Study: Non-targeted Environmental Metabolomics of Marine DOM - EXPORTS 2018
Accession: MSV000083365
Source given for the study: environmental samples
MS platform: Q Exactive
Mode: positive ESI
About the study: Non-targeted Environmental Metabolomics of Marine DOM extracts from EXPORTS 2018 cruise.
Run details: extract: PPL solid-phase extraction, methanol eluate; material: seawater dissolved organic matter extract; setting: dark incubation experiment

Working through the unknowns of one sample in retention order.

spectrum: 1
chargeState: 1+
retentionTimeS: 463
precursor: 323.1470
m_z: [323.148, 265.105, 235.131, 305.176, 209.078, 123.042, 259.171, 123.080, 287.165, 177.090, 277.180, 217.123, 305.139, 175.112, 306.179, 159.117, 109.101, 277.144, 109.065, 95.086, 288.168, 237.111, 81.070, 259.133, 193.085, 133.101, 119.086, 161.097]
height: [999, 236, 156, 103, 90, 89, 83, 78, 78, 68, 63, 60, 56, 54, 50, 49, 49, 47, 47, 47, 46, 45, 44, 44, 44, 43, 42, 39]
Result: Tentative composition C15H24NaO6+.
Assigned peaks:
  m/z 81.070 C6H9+
  m/z 95.086 C7H11+
  m/z 109.065 C7H9O+
  m/z 109.101 C8H13+
  m/z 119.086 C9H11+
  m/z 123.042 C5H8NaO2+
  m/z 133.101 C10H13+
  m/z 159.117 C12H15+
  m/z 161.097 C11H13O+
  m/z 175.112 C12H15O+
  m/z 193.085 C11H13O3+
  m/z 209.078 C9H14NaO4+
  m/z 217.123 C14H17O2+
  m/z 235.131 C12H20NaO3+ (loss of C3H4O3)
  m/z 265.105 C12H18NaO5+ (loss of C3H6O)
  m/z 323.148 C15H24NaO6+ precursor

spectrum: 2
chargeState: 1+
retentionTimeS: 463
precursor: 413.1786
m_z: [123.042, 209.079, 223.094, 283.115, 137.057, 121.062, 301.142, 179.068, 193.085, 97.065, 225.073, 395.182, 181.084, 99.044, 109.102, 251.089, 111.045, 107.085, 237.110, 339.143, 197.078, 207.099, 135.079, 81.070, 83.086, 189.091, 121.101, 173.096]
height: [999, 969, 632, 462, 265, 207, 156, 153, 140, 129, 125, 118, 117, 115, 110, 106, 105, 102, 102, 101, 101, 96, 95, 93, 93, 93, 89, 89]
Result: Likely formula C18H30O9 ([M+Na]+, ion C18H30NaO9+).
Assigned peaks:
  m/z 81.070 C6H9+
  m/z 83.086 C6H11+
  m/z 97.065 C6H9O+
  m/z 99.044 C5H7O2+
  m/z 107.085 C8H11+
  m/z 109.102 C8H13+
  m/z 111.045 C6H7O2+
  m/z 121.062 C6H10NaO+
  m/z 121.101 C9H13+
  m/z 123.042 C5H8NaO2+
  m/z 135.079 C7H12NaO+
  m/z 137.057 C6H10NaO2+
  m/z 173.096 C12H13O+
  m/z 179.068 C8H12NaO3+
  m/z 181.084 C8H14NaO3+
  m/z 189.091 C12H13O2+
  m/z 197.078 C8H14NaO4+
  m/z 207.099 C10H16NaO3+
  m/z 209.079 C9H14NaO4+
  m/z 223.094 C10H16NaO4+
  m/z 225.073 C9H14NaO5+
  m/z 237.110 C11H18NaO4+
  m/z 251.089 C11H16NaO5+
  m/z 283.115 C12H20NaO6+
  m/z 339.143 C15H24NaO7+ (loss of C3H6O2)

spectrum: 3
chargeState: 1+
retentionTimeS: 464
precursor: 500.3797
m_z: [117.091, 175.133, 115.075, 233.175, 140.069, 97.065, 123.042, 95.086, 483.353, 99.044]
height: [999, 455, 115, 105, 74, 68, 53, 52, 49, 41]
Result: [M+NH4]+ of C24H50O9, probably PPG (8), CC(O)COC(C)COC(C)COC(C)COC(C)COC(C)COC(C)COC(C)CO. Class: Organooxygen compounds.
Structure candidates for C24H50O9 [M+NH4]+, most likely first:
  PPG (8), CC(O)COC(C)COC(C)COC(C)COC(C)COC(C)COC(C)COC(C)CO: 0.75
  OCCCOCCCOCCCOCCCOCCCOCCCOCCCOCCCO: 0.05
  CC(O)COC(C)COC(C)COC(C)COCC(C)OCC(C)OCC(C)OCC(C)O: 0.04
  something else: 0.16
Assigned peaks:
  m/z 95.086 C7H11+
  m/z 97.065 C6H9O+
  m/z 99.044 C5H7O2+
  m/z 115.075 C6H11O2+
  m/z 117.091 C6H13O2+
  m/z 175.133 C9H19O3+
  m/z 233.175 C12H25O4+
  m/z 483.353 C24H51O9+ (loss of NH3)

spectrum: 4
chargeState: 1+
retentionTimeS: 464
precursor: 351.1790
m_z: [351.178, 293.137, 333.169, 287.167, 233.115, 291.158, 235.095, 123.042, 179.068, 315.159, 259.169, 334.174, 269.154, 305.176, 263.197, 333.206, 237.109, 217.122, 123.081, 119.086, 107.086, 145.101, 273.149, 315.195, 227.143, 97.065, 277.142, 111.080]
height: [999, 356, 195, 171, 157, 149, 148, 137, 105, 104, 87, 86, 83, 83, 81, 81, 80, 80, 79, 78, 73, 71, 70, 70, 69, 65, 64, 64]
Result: Losses from the precursor: H2O to 333.169, 2 H2O to 315.159, C2H4O2 to 291.158. By mass alone: 145.101 C11H13+, 119.086 C9H11+, 111.080 C7H11O+, 107.086 C8H11+, 97.065 C6H9O+.

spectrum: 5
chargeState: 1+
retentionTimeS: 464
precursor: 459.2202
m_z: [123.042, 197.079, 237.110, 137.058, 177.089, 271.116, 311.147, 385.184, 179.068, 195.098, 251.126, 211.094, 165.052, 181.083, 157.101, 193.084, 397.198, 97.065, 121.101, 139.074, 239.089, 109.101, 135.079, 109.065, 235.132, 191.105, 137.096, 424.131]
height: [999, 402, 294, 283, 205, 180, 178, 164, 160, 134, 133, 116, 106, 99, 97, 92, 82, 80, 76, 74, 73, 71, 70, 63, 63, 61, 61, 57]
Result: Probably not a sample metabolite as such: magnesium adduct ion, MgC16H38N3O8Cl+.

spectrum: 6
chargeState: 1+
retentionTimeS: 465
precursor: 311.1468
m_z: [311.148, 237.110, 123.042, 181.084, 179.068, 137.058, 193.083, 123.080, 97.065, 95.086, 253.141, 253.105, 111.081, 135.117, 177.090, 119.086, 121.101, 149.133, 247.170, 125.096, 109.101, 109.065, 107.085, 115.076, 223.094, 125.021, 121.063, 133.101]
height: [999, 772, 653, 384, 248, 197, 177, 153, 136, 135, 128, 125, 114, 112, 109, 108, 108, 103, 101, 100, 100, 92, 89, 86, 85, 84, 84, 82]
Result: Likely formula C14H24O6 ([M+Na]+, ion C14H24NaO6+).
Assigned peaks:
  m/z 95.086 C7H11+
  m/z 97.065 C6H9O+
  m/z 107.085 C8H11+
  m/z 109.065 C7H9O+
  m/z 109.101 C8H13+
  m/z 111.081 C7H11O+
  m/z 115.076 C6H11O2+
  m/z 119.086 C9H11+
  m/z 121.063 C6H10NaO+
  m/z 121.101 C9H13+
  m/z 123.042 C5H8NaO2+
  m/z 125.021 C4H6NaO3+
  m/z 125.096 C8H13O+
  m/z 133.101 C10H13+
  m/z 135.117 C10H15+
  m/z 137.058 C6H10NaO2+
  m/z 149.133 C11H17+
  m/z 179.068 C8H12NaO3+
  m/z 181.084 C8H14NaO3+
  m/z 193.083 C9H14NaO3+
  m/z 223.094 C10H16NaO4+ (loss of C4H8O2)
  m/z 237.110 C11H18NaO4+ (loss of C3H6O2)
  m/z 253.105 C11H18NaO5+ (loss of C3H6O)
  m/z 253.141 C12H22NaO4+ (loss of C2H2O2)
  m/z 311.148 C14H24NaO6+ precursor

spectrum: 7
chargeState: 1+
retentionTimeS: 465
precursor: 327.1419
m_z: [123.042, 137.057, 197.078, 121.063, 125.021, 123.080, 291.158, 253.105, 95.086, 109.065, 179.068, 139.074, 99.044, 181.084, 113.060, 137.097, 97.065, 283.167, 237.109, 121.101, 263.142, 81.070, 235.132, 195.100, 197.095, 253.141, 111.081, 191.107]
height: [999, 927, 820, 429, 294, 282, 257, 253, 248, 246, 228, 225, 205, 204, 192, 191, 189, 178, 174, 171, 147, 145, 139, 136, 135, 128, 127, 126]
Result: Likely formula C14H24O7 ([M+Na]+, ion C14H24NaO7+). A better scan would help confirm this.
Assigned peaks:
  m/z 81.070 C6H9+
  m/z 95.086 C7H11+
  m/z 97.065 C6H9O+
  m/z 99.044 C5H7O2+
  m/z 109.065 C7H9O+
  m/z 111.081 C7H11O+
  m/z 113.060 C6H9O2+
  m/z 121.063 C6H10NaO+
  m/z 121.101 C9H13+
  m/z 123.042 C5H8NaO2+
  m/z 125.021 C4H6NaO3+
  m/z 137.057 C6H10NaO2+
  m/z 137.097 C9H13O+
  m/z 179.068 C8H12NaO3+
  m/z 181.084 C8H14NaO3+
  m/z 191.107 C12H15O2+
  m/z 195.100 C9H16NaO3+
  m/z 197.078 C8H14NaO4+
  m/z 235.132 C12H20NaO3+ (loss of C2H4O4)
  m/z 237.109 C11H18NaO4+ (loss of C3H6O3)
  m/z 253.105 C11H18NaO5+ (loss of C3H6O2)
  m/z 253.141 C12H22NaO4+ (loss of C2H2O3)

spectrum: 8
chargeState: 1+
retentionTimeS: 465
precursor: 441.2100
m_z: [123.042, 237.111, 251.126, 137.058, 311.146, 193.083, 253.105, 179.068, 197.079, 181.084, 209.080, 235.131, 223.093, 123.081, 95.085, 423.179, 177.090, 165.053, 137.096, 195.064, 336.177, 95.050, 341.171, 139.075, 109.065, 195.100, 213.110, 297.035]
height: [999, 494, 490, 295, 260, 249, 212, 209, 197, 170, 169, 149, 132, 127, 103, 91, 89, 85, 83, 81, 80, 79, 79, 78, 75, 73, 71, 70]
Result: Likely formula C20H34O9 ([M+Na]+, ion C20H34NaO9+).
Assigned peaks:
  m/z 95.050 C6H7O+
  m/z 95.085 C7H11+
  m/z 109.065 C7H9O+
  m/z 123.042 C5H8NaO2+
  m/z 137.058 C6H10NaO2+
  m/z 137.096 C9H13O+
  m/z 139.075 C8H11O2+
  m/z 165.053 C7H10NaO3+
  m/z 179.068 C8H12NaO3+
  m/z 181.084 C8H14NaO3+
  m/z 193.083 C9H14NaO3+
  m/z 195.064 C10H11O4+
  m/z 195.100 C9H16NaO3+
  m/z 197.079 C8H14NaO4+
  m/z 209.080 C9H14NaO4+
  m/z 213.110 C9H18NaO4+
  m/z 223.093 C10H16NaO4+
  m/z 235.131 C12H20NaO3+
  m/z 237.111 C11H18NaO4+
  m/z 251.126 C12H20NaO4+
  m/z 253.105 C11H18NaO5+
  m/z 311.146 C14H24NaO6+

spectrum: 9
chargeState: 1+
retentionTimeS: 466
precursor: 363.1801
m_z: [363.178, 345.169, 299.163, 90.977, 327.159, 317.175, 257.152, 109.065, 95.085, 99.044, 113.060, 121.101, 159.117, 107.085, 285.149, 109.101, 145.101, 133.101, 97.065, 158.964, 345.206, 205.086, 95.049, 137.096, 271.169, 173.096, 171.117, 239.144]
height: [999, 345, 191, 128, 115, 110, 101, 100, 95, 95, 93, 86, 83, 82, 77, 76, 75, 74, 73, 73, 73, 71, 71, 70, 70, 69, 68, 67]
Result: Losses from the precursor: H2O to 345.169, 2 H2O to 327.159, CH2O2 to 317.175, CH2O2 + H2O to 299.163. By mass alone: 171.117 C13H15+, 159.117 C12H15+, 145.101 C11H13+, 137.096 C9H13O+, 133.101 C10H13+, 121.101 C9H13+, 113.060 C6H9O2+, 109.101 C8H13+, 109.065 C7H9O+, 107.085 C8H11+, 99.044 C5H7O2+, 97.065 C6H9O+, 95.085 C7H11+, 95.049 C6H7O+.

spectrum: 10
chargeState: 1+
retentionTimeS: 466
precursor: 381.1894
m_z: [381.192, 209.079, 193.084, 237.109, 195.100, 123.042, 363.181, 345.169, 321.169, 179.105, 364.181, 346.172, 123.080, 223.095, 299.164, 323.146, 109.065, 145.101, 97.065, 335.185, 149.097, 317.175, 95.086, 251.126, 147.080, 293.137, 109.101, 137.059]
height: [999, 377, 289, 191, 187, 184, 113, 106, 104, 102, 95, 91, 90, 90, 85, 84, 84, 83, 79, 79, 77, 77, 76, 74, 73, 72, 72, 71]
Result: Losses from the precursor: 2 H2O to 345.169, CH2O2 to 335.185, C2H4O2 to 321.169. By mass alone: 149.097 C10H13O+, 147.080 C10H11O+, 145.101 C11H13+, 109.101 C8H13+, 109.065 C7H9O+, 97.065 C6H9O+, 95.086 C7H11+.

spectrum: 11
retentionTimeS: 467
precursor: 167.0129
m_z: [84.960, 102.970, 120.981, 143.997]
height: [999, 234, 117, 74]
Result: Likely inorganic or metal-containing ion.

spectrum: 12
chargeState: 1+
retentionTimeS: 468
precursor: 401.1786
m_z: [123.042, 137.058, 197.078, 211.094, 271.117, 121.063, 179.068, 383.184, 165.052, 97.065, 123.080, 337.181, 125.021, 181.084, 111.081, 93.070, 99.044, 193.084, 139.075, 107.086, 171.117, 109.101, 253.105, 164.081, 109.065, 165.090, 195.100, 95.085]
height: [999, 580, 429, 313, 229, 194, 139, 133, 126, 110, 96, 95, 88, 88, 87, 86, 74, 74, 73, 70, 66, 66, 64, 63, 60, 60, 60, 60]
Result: Tentative composition C17H30NaO9+. This ion alone may not settle the call.
Assigned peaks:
  m/z 93.070 C7H9+
  m/z 95.085 C7H11+
  m/z 97.065 C6H9O+
  m/z 99.044 C5H7O2+
  m/z 107.086 C8H11+
  m/z 109.065 C7H9O+
  m/z 109.101 C8H13+
  m/z 111.081 C7H11O+
  m/z 121.063 C6H10NaO+
  m/z 123.042 C5H8NaO2+
  m/z 125.021 C4H6NaO3+
  m/z 137.058 C6H10NaO2+
  m/z 139.075 C8H11O2+
  m/z 165.052 C7H10NaO3+
  m/z 165.090 C10H13O2+
  m/z 171.117 C13H15+
  m/z 179.068 C8H12NaO3+
  m/z 181.084 C8H14NaO3+
  m/z 193.084 C9H14NaO3+
  m/z 195.100 C9H16NaO3+
  m/z 197.078 C8H14NaO4+
  m/z 211.094 C9H16NaO4+
  m/z 253.105 C11H18NaO5+

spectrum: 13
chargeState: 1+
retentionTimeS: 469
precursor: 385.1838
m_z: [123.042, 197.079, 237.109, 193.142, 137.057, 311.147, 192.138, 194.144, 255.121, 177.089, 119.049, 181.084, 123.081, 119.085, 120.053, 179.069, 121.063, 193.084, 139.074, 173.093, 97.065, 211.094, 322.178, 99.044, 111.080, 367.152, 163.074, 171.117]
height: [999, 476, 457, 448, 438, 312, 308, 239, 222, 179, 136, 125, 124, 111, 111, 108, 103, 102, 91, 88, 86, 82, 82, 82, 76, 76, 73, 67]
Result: Likely formula C17H30O8 ([M+Na]+, ion C17H30NaO8+).
Assigned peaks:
  m/z 97.065 C6H9O+
  m/z 99.044 C5H7O2+
  m/z 111.080 C7H11O+
  m/z 119.049 C8H7O+
  m/z 119.085 C9H11+
  m/z 121.063 C6H10NaO+
  m/z 123.042 C5H8NaO2+
  m/z 137.057 C6H10NaO2+
  m/z 171.117 C13H15+
  m/z 173.093 C10H14NaO+
  m/z 177.089 C9H14NaO2+
  m/z 179.069 C8H12NaO3+
  m/z 181.084 C8H14NaO3+
  m/z 193.084 C9H14NaO3+
  m/z 197.079 C8H14NaO4+
  m/z 211.094 C9H16NaO4+
  m/z 237.109 C11H18NaO4+
  m/z 255.121 C11H20NaO5+
  m/z 311.147 C14H24NaO6+ (loss of C3H6O2)

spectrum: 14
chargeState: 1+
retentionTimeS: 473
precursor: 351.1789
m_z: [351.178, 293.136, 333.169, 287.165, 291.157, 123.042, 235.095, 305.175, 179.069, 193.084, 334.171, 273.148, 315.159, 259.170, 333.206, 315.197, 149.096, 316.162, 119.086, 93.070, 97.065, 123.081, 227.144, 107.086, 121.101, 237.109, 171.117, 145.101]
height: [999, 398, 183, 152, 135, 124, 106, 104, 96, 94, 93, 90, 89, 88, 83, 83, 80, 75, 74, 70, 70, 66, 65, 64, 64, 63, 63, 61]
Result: Likely formula C17H28O6 ([M+Na]+, ion C17H28NaO6+). A better scan would help confirm this.
Assigned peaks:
  m/z 93.070 C7H9+
  m/z 97.065 C6H9O+
  m/z 107.086 C8H11+
  m/z 119.086 C9H11+
  m/z 121.101 C9H13+
  m/z 123.042 C5H8NaO2+
  m/z 145.101 C11H13+
  m/z 149.096 C10H13O+
  m/z 171.117 C13H15+
  m/z 179.069 C8H12NaO3+
  m/z 193.084 C9H14NaO3+
  m/z 227.144 C16H19O+
  m/z 235.095 C11H16NaO4+
  m/z 237.109 C11H18NaO4+
  m/z 259.170 C17H23O2+ (loss of H5NaO4)
  m/z 273.148 C17H21O3+ (loss of H7NaO3)
  m/z 291.157 C15H24NaO4+ (loss of C2H4O2)
  m/z 293.136 C14H22NaO5+ (loss of C3H6O)
  m/z 351.178 C17H28NaO6+ precursor

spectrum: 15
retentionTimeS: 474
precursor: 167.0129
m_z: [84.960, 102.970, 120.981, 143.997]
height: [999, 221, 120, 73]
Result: Likely inorganic or metal-containing ion.

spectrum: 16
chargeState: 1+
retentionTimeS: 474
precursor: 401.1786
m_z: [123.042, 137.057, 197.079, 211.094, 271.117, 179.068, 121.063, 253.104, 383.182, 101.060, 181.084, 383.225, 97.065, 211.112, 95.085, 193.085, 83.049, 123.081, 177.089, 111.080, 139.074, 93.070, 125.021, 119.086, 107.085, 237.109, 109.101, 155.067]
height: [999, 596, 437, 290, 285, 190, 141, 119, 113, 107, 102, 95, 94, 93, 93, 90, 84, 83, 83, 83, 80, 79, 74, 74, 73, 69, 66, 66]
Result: Likely formula C17H30O9 ([M+Na]+, ion C17H30NaO9+).
Assigned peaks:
  m/z 83.049 C5H7O+
  m/z 93.070 C7H9+
  m/z 95.085 C7H11+
  m/z 97.065 C6H9O+
  m/z 101.060 C5H9O2+
  m/z 107.085 C8H11+
  m/z 109.101 C8H13+
  m/z 111.080 C7H11O+
  m/z 119.086 C9H11+
  m/z 121.063 C6H10NaO+
  m/z 123.042 C5H8NaO2+
  m/z 125.021 C4H6NaO3+
  m/z 137.057 C6H10NaO2+
  m/z 139.074 C6H12NaO2+
  m/z 155.067 C6H12NaO3+
  m/z 177.089 C9H14NaO2+
  m/z 179.068 C8H12NaO3+
  m/z 181.084 C8H14NaO3+
  m/z 197.079 C8H14NaO4+
  m/z 211.094 C9H16NaO4+
  m/z 211.112 C15H15O+
  m/z 237.109 C11H18NaO4+
  m/z 253.104 C11H18NaO5+

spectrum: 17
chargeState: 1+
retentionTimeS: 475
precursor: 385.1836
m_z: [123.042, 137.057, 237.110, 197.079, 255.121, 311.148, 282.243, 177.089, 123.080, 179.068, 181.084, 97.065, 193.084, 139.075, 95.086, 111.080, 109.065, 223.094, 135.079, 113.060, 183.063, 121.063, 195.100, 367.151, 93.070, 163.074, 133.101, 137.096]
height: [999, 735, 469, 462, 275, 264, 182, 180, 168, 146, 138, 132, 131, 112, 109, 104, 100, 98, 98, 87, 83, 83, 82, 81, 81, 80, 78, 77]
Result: Tentative composition C17H30NaO8+.
Assigned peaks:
  m/z 93.070 C7H9+
  m/z 95.086 C7H11+
  m/z 97.065 C6H9O+
  m/z 109.065 C7H9O+
  m/z 111.080 C7H11O+
  m/z 113.060 C6H9O2+
  m/z 121.063 C6H10NaO+
  m/z 123.042 C5H8NaO2+
  m/z 133.101 C10H13+
  m/z 135.079 C7H12NaO+
  m/z 137.057 C6H10NaO2+
  m/z 137.096 C9H13O+
  m/z 139.075 C8H11O2+
  m/z 163.074 C8H12NaO2+
  m/z 177.089 C9H14NaO2+
  m/z 179.068 C8H12NaO3+
  m/z 181.084 C8H14NaO3+
  m/z 183.063 C7H12NaO4+
  m/z 193.084 C9H14NaO3+
  m/z 195.100 C9H16NaO3+
  m/z 197.079 C8H14NaO4+
  m/z 223.094 C10H16NaO4+
  m/z 237.110 C11H18NaO4+
  m/z 255.121 C11H20NaO5+
  m/z 311.148 C14H24NaO6+ (loss of C3H6O2)

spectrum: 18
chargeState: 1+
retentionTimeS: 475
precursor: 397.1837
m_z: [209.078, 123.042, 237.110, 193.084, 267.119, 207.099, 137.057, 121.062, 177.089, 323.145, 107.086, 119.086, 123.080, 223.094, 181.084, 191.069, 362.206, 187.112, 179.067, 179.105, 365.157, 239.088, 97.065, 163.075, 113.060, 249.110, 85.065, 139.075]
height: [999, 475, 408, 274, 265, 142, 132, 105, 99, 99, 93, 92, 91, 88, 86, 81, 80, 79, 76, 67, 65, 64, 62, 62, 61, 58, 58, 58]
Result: Likely formula C18H30O8 ([M+Na]+, ion C18H30NaO8+).
Assigned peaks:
  m/z 85.065 C5H9O+
  m/z 97.065 C6H9O+
  m/z 107.086 C8H11+
  m/z 113.060 C6H9O2+
  m/z 119.086 C9H11+
  m/z 121.062 C6H10NaO+
  m/z 123.042 C5H8NaO2+
  m/z 137.057 C6H10NaO2+
  m/z 139.075 C8H11O2+
  m/z 163.075 C10H11O2+
  m/z 177.089 C9H14NaO2+
  m/z 179.067 C8H12NaO3+
  m/z 179.105 C9H16NaO2+
  m/z 181.084 C8H14NaO3+
  m/z 187.112 C13H15O+
  m/z 191.069 C9H12NaO3+
  m/z 193.084 C9H14NaO3+
  m/z 207.099 C10H16NaO3+
  m/z 209.078 C9H14NaO4+
  m/z 223.094 C10H16NaO4+
  m/z 237.110 C11H18NaO4+
  m/z 249.110 C12H18NaO4+
  m/z 365.157 C17H26NaO7+ (loss of CH4O)

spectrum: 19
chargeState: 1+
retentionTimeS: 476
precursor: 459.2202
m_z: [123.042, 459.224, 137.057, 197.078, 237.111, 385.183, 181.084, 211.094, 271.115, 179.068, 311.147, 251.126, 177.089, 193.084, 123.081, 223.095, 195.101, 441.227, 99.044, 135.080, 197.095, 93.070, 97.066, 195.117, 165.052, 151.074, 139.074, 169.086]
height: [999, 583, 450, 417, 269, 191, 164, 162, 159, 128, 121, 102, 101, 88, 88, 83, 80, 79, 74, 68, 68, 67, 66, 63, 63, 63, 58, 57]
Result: Probably not a sample metabolite as such: magnesium adduct ion, MgC16H38N3O8Cl+.
